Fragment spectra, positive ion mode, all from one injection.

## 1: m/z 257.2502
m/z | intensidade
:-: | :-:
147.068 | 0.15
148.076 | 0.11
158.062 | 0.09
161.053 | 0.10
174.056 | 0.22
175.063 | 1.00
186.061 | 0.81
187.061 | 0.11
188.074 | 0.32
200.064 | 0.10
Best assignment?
Ion formula probably C16H33O2+. This scan alone may not settle the call. Much of the strong signal is not assigned to this ion. Observed at 6.4 min.

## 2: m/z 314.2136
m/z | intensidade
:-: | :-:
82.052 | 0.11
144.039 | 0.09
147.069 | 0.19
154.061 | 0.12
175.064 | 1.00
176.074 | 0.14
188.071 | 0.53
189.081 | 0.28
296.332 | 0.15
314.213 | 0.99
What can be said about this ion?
Ion formula probably C20H28NO2+. (p = 0.70). Observed at 6.4 min.
Ranked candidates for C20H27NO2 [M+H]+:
- 1-hydroxy-2-[(Z)-undec-4-enyl]quinolin-4-one, CCCCCCC=CCCCc1cc(=O)c2ccccc2n1O 0.16
- other 0.84
Assigned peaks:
- 188.071 = C11H10NO2+

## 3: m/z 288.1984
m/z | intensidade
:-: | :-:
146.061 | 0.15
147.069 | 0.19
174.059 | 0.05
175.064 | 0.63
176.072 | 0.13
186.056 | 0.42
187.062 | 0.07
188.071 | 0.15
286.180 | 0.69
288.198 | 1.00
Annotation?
Composition C18H26NO2+; not identified further. (p = 1.00). Observed at 6.3 min.
Assigned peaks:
- 146.061 = C9H8NO+
- 176.072 = C10H10NO2+
- 188.071 = C11H10NO2+
- 288.198 = C18H26NO2+ (precursor)

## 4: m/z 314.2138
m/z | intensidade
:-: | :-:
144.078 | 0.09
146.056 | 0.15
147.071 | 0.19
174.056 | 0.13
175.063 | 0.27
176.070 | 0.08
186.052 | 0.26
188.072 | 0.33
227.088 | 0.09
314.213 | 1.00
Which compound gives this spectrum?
Ion formula probably C20H28NO2+. Observed at 6.3 min.

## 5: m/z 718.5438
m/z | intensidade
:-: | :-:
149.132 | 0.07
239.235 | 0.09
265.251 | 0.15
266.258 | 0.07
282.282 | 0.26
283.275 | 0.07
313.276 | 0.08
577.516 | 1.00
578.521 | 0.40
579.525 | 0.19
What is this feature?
Composition C39H77NO8P+; not identified further. This scan alone may not settle the call. (p = 0.95). Observed at 6.4 min.
Assigned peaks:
- 149.132 = C11H17+
- 239.235 = C16H31O+
- 265.251 = C18H33O+
- 282.282 = C18H36NO+
- 313.276 = C19H37O3+
- 577.516 = C37H69O4+

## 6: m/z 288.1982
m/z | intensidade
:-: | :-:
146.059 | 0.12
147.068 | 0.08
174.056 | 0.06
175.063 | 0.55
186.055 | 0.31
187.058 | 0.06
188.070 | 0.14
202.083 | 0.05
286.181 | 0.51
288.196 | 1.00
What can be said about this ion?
Reads as calcium adduct ion (CaC17H30N+). (p = 0.56). Observed at 6.4 min.

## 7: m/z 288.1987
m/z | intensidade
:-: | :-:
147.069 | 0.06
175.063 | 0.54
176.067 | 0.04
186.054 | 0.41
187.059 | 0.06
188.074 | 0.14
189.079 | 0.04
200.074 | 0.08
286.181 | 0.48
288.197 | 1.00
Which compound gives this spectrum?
Reads as calcium adduct ion (CaC17H30N+). (p = 0.56). Observed at 6.3 min.

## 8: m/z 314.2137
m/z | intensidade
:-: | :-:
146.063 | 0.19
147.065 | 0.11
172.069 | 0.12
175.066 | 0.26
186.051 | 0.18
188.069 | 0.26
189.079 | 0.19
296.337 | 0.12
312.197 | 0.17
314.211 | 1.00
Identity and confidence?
Ion formula probably C20H28NO2+. This scan alone may not settle the call. Observed at 6.4 min.

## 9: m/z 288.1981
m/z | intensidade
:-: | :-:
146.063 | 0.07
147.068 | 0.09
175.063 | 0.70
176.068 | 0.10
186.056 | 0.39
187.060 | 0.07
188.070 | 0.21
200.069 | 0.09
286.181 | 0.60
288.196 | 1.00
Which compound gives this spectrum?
Reads as calcium adduct ion (CaC17H30N+). (p = 0.56). Observed at 6.4 min.

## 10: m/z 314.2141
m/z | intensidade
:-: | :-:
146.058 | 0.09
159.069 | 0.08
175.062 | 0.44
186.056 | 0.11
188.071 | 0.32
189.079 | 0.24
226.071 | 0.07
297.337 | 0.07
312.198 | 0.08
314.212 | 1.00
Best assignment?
Ion formula probably C20H28NO2+. (p = 0.60). Observed at 6.2 min.
Ranked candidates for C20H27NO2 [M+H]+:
- 1-hydroxy-2-[(Z)-undec-4-enyl]quinolin-4-one, CCCCCCC=CCCCc1cc(=O)c2ccccc2n1O 0.34
- 1-methoxy-3-methyl-2-[(E)-non-2-enyl]quinolin-4-one, CCCCCCC=CCc1c(C)c(=O)c2ccccc2n1OC 0.06
- other 0.60
Assigned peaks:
- 186.056 = C11H8NO2+
- 188.071 = C11H10NO2+
- 314.212 = C20H28NO2+ (precursor)

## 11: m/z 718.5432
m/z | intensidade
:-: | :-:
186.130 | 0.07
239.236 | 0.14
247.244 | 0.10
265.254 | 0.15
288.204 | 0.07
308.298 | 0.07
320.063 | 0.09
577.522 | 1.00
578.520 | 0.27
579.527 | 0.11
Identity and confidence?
Ion formula probably C39H77NO8P+. (p = 0.85). Observed at 6.3 min.
Assigned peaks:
- 186.130 = C13H16N+
- 239.236 = C16H31O+
- 247.244 = C18H31+
- 265.254 = C18H33O+
- 577.522 = C37H69O4+

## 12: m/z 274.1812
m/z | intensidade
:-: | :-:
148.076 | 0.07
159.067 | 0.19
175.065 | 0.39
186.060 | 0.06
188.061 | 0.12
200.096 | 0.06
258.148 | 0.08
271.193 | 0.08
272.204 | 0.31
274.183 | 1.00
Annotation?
Composition C17H24NO2+; not identified further. This scan alone may not settle the call. Observed at 6.4 min.

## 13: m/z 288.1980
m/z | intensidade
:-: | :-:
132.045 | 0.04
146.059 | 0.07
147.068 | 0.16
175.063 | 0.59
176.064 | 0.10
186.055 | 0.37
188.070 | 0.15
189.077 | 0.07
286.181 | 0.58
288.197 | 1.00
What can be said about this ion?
Reads as calcium adduct ion (CaC17H30N+). (p = 0.56). Observed at 6.2 min.

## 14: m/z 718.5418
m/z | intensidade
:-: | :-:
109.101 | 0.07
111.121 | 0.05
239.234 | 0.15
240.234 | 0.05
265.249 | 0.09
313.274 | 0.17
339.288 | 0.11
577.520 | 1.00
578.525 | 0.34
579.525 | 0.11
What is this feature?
Ion C39H77NO8P+, likely [M+H]+ of C39H76NO8P; structure open. (p = 0.93). Observed at 6.5 min.
Assigned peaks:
- 109.101 = C8H13+
- 239.234 = C16H31O+
- 240.234 = C15H30NO+
- 313.274 = C19H37O3+
- 339.288 = C21H39O3+
- 577.520 = C37H69O4+

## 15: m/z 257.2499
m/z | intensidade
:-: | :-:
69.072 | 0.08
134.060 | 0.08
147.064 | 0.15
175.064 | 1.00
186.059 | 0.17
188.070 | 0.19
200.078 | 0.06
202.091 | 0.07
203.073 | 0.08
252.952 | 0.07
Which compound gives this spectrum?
Ion formula probably C16H33O2+. This scan alone may not settle the call. Much of the strong signal is not assigned to this ion. Observed at 6.4 min.

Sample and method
Species: Pseudomonas aeruginosa
MS platform: microTOF LC
Preparation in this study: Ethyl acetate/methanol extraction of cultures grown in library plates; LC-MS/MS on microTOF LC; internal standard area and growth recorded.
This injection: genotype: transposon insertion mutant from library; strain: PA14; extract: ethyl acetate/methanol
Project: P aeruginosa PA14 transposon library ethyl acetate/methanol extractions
